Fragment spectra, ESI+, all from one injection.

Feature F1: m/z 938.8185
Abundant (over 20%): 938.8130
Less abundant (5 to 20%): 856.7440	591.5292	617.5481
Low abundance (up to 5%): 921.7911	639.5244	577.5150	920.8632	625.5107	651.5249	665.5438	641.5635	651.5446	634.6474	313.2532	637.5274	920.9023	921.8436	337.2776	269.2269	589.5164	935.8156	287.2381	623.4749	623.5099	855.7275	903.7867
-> Best ion formula, uncertain: C60H108NO6+. Retention 10.5 min.
Peak formulas, by exact mass: 938.8130 = C60H108NO6+ precursor; 921.7911 = C60H105O6+; 856.7440 = C54H98NO6+; 651.5249 = C42H69NO4+•; 639.5244 = C41H69NO4+•; 634.6474 = C42H84NO2+; 617.5481 = C40H73O4+; 589.5164 = C38H69O4+; 577.5150 = C37H69O4+; 313.2532 = C22H33O+; 287.2381 = C20H31O+; 269.2269 = C20H29+

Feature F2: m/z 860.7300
Abundant (over 20%): 860.7247	549.4866
Less abundant (5 to 20%): 843.7080	551.5005	577.5158
-> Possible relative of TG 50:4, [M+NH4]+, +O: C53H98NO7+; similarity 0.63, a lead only. Mass differences fit NH3 to 843.7080. Retention 9.7 min.

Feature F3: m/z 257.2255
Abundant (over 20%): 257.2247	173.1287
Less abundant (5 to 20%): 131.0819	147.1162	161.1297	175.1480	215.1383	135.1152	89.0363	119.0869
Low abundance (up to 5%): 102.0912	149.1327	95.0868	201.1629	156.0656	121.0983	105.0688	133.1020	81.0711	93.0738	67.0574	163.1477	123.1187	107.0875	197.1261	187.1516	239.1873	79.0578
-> Best ion formula, uncertain: C19H29+. This spectrum alone may not be enough to confirm it. Retention 10.6 min.

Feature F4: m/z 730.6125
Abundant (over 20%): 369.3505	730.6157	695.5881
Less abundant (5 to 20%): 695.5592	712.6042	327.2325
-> Tentatively the lipid CE 22:6;O (C49H76O3, [M+NH4]+). This scan alone may not settle the call. Retention 9.2 min.
Peak formulas, by exact mass: 730.6157 = C49H80NO3+ precursor; 712.6042 = C49H78NO2+; 369.3505 = C27H45+; 327.2325 = C22H31O2+

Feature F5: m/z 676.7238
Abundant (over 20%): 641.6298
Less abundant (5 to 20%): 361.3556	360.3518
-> Reads as inorganic or metal-containing ion. Retention 9.2 min.

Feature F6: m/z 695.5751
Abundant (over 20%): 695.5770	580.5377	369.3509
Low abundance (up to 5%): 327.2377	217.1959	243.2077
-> Best ion formula, uncertain: C47H76NaO2+. This scan alone may not settle the call. Retention 9.2 min.

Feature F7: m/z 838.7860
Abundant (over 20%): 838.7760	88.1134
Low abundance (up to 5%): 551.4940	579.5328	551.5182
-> Ion formula C52H104NO6+; adduct and structure open. This scan alone may not settle the call. Retention 10.0 min.

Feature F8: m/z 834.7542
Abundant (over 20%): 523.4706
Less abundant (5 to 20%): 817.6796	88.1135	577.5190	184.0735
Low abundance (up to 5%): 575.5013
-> Best ion formula, uncertain: C52H100NO6+. Class: Glycerolipids. This scan alone may not settle the call. Retention 9.6 min.
Peak formulas, by exact mass: 577.5190 = C37H69O4+; 575.5013 = C37H67O4+; 523.4706 = C33H63O4+

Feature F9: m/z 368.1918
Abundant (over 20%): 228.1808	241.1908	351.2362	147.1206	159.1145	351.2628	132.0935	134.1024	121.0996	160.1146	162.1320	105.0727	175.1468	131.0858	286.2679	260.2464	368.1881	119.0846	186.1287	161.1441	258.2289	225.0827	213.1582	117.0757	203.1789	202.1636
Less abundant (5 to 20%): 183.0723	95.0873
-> Small ions: 131.0858 C10H11+. Retention 10.5 min.

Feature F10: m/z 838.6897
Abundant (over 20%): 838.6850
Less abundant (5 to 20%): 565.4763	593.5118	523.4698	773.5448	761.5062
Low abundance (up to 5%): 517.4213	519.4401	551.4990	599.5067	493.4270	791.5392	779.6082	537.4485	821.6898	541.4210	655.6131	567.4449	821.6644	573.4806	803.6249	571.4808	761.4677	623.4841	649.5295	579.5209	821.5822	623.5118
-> Ion formula C53H92NO6+; adduct and structure open. This scan alone may not settle the call. Retention 9.4 min.

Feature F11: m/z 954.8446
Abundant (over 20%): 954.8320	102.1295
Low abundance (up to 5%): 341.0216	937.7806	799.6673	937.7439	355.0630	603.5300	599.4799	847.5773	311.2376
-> Best ion formula, uncertain: C61H112NO6+. This scan alone may not settle the call. Retention 10.1 min.

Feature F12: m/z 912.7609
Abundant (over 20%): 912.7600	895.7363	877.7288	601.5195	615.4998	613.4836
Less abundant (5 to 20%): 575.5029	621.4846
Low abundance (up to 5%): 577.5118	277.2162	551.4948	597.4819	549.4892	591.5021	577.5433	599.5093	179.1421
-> Best ion formula, uncertain: C57H102NO7+. Retention 9.2 min.
Peak formulas, by exact mass: 912.7600 = C57H102NO7+ precursor; 895.7363 = C57H99O7+; 877.7288 = C57H97O6+; 615.4998 = C39H67O5+; 613.4836 = C39H65O5+; 601.5195 = C39H69O4+; 575.5029 = C37H67O4+; 549.4892 = C35H65O4+; 277.2162 = C18H29O2+; 179.1421 = C12H19O+

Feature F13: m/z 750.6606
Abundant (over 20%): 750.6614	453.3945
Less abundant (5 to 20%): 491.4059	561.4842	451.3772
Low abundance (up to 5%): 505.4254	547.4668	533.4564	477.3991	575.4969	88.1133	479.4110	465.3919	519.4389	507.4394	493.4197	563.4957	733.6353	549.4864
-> Ion formula C46H88NO6+; adduct and structure open. Class: Glycerolipids. This scan alone may not settle the call. Retention 9.4 min.
Peak formulas, by exact mass: 750.6614 = C46H88NO6+ precursor; 733.6353 = C46H85O6+; 561.4842 = C36H65O4+; 549.4864 = C35H65O4+; 533.4564 = C34H61O4+; 519.4389 = C33H59O4+; 507.4394 = C32H59O4+; 505.4254 = C32H57O4+; 479.4110 = C30H55O4+; 465.3919 = C29H53O4+; 453.3945 = C28H53O4+; 451.3772 = C28H51O4+

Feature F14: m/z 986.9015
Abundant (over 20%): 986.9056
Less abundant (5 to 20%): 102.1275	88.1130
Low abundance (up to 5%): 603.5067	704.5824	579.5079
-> Best ion formula, uncertain: C63H118NO6+. What was isolated is the M+2 isotope of that ion. Retention 10.7 min.

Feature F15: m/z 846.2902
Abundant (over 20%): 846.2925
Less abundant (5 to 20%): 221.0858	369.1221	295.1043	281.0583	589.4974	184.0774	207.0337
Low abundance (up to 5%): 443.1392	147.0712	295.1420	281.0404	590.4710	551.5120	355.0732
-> Reads as siloxane background ion. This scan alone may not settle the call. Retention 9.4 min.

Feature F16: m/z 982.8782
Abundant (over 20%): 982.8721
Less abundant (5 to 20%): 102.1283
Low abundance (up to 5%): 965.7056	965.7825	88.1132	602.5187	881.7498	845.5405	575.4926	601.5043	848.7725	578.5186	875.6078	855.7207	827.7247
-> Best ion formula, uncertain: C63H116NO6+. This scan alone may not settle the call. Retention 10.3 min.
Peak formulas, by exact mass: 982.8721 = C63H116NO6+ precursor; 848.7725 = C53H102NO6+

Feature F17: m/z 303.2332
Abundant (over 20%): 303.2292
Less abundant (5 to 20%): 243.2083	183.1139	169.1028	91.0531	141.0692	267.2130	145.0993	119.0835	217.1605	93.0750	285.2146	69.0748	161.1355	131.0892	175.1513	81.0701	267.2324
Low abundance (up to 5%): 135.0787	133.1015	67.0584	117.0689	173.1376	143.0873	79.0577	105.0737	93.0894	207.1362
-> Mass differences fit 2 H2O to 267.2130. Small ions: 133.1015 C10H13+, 81.0701 C6H9+. Retention 9.3 min.

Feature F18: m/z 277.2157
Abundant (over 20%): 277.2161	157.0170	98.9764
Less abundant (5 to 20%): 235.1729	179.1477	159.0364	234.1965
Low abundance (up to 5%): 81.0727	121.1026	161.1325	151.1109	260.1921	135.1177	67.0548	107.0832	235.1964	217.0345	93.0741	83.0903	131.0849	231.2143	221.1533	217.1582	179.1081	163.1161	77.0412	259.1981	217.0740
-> Best ion formula, uncertain: C18H29O2+. Retention 9.5 min.

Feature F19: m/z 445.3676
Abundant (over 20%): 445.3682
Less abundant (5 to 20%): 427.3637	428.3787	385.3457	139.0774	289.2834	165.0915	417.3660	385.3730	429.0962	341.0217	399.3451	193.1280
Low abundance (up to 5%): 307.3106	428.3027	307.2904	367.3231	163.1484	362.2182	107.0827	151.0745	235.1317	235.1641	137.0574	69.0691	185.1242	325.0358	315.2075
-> Best ion formula, uncertain: C29H49O3+. Retention 9.8 min.

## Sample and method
Sample origin: Homo sapiens
Study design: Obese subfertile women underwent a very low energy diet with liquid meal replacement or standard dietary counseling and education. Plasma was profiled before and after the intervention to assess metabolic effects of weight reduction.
Sample metadata: material: plasma
Dataset: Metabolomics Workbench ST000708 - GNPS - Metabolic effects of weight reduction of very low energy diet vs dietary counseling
